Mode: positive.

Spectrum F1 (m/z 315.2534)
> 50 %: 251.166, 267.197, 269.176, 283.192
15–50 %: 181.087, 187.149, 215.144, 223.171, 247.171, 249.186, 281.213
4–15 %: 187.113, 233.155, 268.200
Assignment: Ion formula probably C18H35O4+. Some main peaks are unassigned, so the spectrum may be mixed. It comes off at 13.0 min.

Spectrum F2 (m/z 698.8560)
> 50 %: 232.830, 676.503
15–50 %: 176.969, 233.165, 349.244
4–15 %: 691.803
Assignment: Likely inorganic or metal-containing ion. Confidence 0.65. It comes off at 14.5 min.

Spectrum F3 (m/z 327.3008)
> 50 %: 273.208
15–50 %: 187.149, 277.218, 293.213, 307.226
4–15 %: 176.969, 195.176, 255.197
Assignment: Ion formula probably C19H39N2O2+. It comes off at 14.4 min.

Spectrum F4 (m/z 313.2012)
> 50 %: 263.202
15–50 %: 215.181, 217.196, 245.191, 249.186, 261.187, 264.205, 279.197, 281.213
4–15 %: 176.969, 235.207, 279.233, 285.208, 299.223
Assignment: Losses from the precursor: CO to 285.208, CH2O2 + H2O to 249.186. It comes off at 13.5 min.

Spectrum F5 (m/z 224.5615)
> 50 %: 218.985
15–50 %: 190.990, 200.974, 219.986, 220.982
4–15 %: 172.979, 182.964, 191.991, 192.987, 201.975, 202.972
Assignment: Likely inorganic or metal-containing ion. Confidence 0.65. It comes off at 1.5 min.

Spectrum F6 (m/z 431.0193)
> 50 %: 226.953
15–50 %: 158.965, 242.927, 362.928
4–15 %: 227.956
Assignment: Likely inorganic or metal-containing ion. Confidence 0.80. It comes off at 1.7 min.

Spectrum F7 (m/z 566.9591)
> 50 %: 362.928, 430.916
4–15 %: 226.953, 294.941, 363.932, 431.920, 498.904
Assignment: Likely inorganic or metal-containing ion. Confidence 0.80. It comes off at 1.7 min.

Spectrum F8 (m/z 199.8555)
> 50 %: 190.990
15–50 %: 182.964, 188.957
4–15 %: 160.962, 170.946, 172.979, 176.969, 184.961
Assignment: Likely inorganic or metal-containing ion. Confidence 0.65. It comes off at 1.5 min.

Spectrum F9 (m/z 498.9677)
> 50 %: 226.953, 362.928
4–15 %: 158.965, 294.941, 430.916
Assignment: Likely inorganic or metal-containing ion. Confidence 0.80. It comes off at 1.7 min.

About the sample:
Source given for the study: environmental samples
Study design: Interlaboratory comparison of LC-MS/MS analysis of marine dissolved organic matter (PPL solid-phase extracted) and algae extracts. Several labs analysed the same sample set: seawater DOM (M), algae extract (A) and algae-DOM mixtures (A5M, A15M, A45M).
Extract: PPL solid-phase extraction
Method: laboratory 23
Material: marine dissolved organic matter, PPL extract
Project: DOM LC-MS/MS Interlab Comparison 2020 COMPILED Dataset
